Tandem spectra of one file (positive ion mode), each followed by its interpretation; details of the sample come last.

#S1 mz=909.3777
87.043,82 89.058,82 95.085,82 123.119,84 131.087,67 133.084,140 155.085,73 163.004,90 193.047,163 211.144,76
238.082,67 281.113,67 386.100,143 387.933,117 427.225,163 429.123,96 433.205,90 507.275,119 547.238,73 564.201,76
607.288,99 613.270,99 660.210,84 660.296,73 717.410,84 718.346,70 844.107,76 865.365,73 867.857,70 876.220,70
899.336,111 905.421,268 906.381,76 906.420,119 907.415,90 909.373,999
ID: Fragments with one fitting formula: 155.085 C12H11+, 95.085 C7H11+, 87.043 C4H7O2+. It comes off at 4.5 min.

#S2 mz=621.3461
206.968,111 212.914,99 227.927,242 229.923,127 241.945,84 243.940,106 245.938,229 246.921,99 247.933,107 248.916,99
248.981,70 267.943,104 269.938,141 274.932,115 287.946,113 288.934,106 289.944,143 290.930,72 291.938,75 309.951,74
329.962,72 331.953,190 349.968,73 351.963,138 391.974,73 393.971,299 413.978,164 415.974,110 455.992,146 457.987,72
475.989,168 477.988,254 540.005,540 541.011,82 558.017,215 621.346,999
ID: Ion formula probably C28H54NaO13+. Another ion of the same compound would help confirm this. Some main peaks are unassigned, so the spectrum may be mixed. It comes off at 4.1 min.

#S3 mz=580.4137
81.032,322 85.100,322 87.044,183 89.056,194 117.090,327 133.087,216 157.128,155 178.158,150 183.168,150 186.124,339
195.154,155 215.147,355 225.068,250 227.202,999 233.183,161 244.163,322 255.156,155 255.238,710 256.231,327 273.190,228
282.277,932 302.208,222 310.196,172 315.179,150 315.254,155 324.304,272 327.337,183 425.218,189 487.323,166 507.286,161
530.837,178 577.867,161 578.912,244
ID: Fragments with one fitting formula: 87.044 C4H7O2+. It comes off at 9.0 min.

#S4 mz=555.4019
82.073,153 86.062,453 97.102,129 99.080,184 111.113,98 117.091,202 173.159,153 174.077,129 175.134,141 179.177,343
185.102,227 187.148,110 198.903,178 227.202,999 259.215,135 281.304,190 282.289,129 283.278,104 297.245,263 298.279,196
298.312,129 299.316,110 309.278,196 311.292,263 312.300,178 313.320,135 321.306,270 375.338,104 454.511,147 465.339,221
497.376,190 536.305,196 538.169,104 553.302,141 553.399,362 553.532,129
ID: Precursor loses C6H12O6 to 375.338. Fragments with one fitting formula: 97.102 C7H13+. It comes off at 8.5 min.

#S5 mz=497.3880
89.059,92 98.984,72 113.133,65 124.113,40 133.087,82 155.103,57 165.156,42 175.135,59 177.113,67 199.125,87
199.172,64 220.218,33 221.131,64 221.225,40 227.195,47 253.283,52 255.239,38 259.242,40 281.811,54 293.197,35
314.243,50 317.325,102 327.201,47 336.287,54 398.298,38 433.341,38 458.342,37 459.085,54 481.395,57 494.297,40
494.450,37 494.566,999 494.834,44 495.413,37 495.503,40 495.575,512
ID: Precursor loses C6H12O6 to 317.325. Fragments with one fitting formula: 113.133 C8H17+, 89.059 C4H9O2+. It comes off at 8.3 min.

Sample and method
Source: Homo sapiens
Acquired on: maXis impact HD
Material: stool (fecal swab)
Method: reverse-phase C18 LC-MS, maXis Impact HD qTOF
Extract: 90% ethanol-water
Study: American Gut Phase 1 - Metabolomics
Accession: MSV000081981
